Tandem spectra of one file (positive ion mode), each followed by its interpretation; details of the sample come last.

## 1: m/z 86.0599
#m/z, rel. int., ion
86.0602, 1.000, C4H8NO+ (precursor)
73.9469, 0.045, 
58.0656, 0.119, C3H8N+
Best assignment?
Ion formula C4H8NO+; adduct and structure open. This scan alone may not settle the call. Eluted at 23.4 min. CE 53.

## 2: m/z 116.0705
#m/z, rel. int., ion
116.0707, 0.357, C5H10NO2+ (precursor)
114.0159, 0.117, 
90.9040, 0.133, 
88.0395, 0.934, C3H6NO2+
75.0997, 0.274, 
74.0968, 0.123, 
71.0130, 1.000, C3H3O2+
58.0651, 0.155, C3H8N+
What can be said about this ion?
Likely formula C5H9NO2 ([M+H]+, ion C5H10NO2+). Eluted at 23.4 min. CE 53.
Possible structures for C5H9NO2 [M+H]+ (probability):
- 3-ethoxyprop-2-enamide, CCOC=CC(N)=O: 0.11
- none of these: 0.89

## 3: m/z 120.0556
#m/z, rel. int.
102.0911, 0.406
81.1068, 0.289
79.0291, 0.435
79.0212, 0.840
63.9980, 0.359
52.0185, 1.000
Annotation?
Ion formula C6H6N3+; adduct and structure open. Much of the strong signal is not assigned to this ion. Eluted at 23.5 min. CE 53.

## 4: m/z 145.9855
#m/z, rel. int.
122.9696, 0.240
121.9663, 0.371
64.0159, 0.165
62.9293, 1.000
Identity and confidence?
Reads as inorganic or metal-containing ion. Eluted at 23.5 min. CE 53.

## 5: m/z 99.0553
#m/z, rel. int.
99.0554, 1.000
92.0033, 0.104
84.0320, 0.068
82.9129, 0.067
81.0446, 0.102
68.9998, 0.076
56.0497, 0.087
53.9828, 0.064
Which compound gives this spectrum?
Ion formula C4H7N2O+; adduct and structure open. Eluted at 23.5 min. CE 53.

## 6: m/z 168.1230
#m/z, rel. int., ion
151.0967, 0.607, C6H15O4+
150.1042, 0.357, 
98.0315, 0.275, 
92.0013, 0.374, 
89.0600, 1.000, C4H9O2+
56.0053, 0.253, 
55.9508, 0.263, 
Identity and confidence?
Tentatively Triethylene glycol, OCCOCCOCCO or a related isomer (C6H14O4, [M+NH4]+). Likely class: Organooxygen compounds. Eluted at 23.5 min. CE 53.
Possible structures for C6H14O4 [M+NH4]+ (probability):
- Triethylene glycol, OCCOCCOCCO: 0.41
- none of these: 0.59

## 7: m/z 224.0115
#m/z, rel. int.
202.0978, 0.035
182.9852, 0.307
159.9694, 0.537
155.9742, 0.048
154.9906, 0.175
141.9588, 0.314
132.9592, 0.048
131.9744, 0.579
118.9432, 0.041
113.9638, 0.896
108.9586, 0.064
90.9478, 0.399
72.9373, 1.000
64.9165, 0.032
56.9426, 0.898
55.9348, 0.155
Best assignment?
Reads as inorganic or metal-containing ion. Eluted at 23.6 min. CE 53.

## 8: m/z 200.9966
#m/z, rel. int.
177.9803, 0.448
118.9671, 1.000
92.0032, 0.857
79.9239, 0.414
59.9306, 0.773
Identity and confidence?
Reads as inorganic or metal-containing ion. Eluted at 23.7 min. CE 53.

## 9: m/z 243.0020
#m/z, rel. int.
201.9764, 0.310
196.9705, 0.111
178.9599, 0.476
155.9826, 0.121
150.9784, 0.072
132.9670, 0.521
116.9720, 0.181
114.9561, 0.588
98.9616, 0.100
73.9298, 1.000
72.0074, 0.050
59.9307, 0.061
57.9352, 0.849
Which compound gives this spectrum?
Reads as inorganic or metal-containing ion. Eluted at 23.8 min. CE 53.

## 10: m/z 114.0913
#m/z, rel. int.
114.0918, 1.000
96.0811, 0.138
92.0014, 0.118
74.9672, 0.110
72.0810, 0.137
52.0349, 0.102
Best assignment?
Ion formula C6H12NO+; adduct and structure open. Eluted at 24.0 min. CE 53.

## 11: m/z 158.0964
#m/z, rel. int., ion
158.0968, 1.000, C11H12N+ (precursor)
143.0729, 0.211, C10H9N+•
129.0332, 0.080, 
115.0539, 0.096, C9H7+
92.0039, 0.094, 
84.1004, 0.083, 
What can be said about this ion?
Likely formula C11H11N ([M+H]+, ion C11H12N+). The spectrum may be mixed. Eluted at 24.0 min. CE 53.
Possible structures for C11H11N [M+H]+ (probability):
- 2,6-Dimethylquinoline, Cc1ccc2nc(C)ccc2c1: 0.26
- 2,7-dimethylquinoline, Cc1ccc2ccc(C)nc2c1: 0.05
- 4-methyl-2,3-dimethylidene-1H-indole, C=c1[nH]c2cccc(C)c2c1=C: 0.04
- none of these: 0.65

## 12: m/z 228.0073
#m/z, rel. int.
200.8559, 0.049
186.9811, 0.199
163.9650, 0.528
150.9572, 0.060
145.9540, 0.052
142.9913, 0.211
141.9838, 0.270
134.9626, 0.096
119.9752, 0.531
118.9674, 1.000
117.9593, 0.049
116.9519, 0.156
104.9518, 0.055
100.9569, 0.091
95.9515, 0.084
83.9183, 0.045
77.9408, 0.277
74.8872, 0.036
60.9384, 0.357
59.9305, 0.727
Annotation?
Reads as inorganic or metal-containing ion. Eluted at 24.1 min. CE 53.

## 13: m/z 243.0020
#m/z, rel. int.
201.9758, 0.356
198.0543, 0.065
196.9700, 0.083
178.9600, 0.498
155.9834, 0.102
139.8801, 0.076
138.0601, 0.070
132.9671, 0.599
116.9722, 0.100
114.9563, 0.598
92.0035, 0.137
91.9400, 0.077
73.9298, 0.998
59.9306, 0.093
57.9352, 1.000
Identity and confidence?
Reads as inorganic or metal-containing ion. Eluted at 24.1 min. CE 53.

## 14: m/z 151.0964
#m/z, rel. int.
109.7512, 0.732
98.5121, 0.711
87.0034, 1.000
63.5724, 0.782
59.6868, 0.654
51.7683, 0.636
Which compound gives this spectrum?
Ion formula C6H15O4+; adduct and structure open. This scan alone may not settle the call. Much of the strong signal is not assigned to this ion. Eluted at 24.2 min. CE 53.

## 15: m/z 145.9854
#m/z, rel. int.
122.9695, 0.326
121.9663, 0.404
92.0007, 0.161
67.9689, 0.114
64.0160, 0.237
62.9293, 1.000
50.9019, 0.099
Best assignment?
Reads as inorganic or metal-containing ion. Eluted at 24.2 min. CE 53.

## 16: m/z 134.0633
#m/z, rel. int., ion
134.0634, 1.000, C5H12NOS+ (precursor)
92.0006, 0.309, 
88.0216, 0.430, C3H6NS+
59.9905, 0.476, CH2NS+
Best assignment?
Likely formula C5H11NOS ([M+H]+, ion C5H12NOS+). Eluted at 24.3 min. CE 53.

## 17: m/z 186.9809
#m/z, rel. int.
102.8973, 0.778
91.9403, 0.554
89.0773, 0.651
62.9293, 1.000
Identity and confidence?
Reads as inorganic or metal-containing ion. Eluted at 24.3 min. CE 53.

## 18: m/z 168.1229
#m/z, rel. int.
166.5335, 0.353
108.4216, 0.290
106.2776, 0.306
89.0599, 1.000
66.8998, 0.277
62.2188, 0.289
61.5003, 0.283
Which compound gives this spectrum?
Ion formula C6H18NO4+; adduct and structure open. This scan alone may not settle the call. Much of the strong signal is not assigned to this ion. Eluted at 24.4 min. CE 53.

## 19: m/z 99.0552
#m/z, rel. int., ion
99.0553, 1.000, C4H7N2O+ (precursor)
92.0020, 0.101, 
84.0318, 0.170, 
81.0445, 0.098, C4H5N2+
58.0656, 0.085, 
56.0499, 0.136, C3H6N+
Identity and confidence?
Likely formula C4H6N2O ([M+H]+, ion C4H7N2O+). Eluted at 24.5 min. CE 53.

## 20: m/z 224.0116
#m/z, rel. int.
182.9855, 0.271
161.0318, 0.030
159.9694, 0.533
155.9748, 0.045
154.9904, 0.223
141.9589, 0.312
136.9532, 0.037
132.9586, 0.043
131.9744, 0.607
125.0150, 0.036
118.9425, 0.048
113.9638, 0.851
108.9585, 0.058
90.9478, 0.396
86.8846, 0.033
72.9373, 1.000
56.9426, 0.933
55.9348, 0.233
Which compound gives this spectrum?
Reads as inorganic or metal-containing ion. Eluted at 24.5 min. CE 53.

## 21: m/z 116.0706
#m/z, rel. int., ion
116.0707, 0.219, C5H10NO2+ (precursor)
88.0393, 0.782, C3H6NO2+
75.0998, 0.259, 
74.0967, 0.157, 
74.0602, 0.098, C3H8NO+
71.0128, 1.000, C3H3O2+
52.0824, 0.099, 
Which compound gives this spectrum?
Likely formula C5H9NO2 ([M+H]+, ion C5H10NO2+). Eluted at 24.6 min. CE 53.
Possible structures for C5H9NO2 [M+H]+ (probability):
- 3-ethoxyprop-2-enamide, CCOC=CC(N)=O: 0.11
- none of these: 0.89

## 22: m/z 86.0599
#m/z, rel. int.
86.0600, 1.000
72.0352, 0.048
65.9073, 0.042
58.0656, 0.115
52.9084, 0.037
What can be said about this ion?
Tentative composition C4H8NO+. Eluted at 24.6 min. CE 53.

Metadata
MS platform: Thermo Q Exactive Orbitrap
Run type: blank
Title: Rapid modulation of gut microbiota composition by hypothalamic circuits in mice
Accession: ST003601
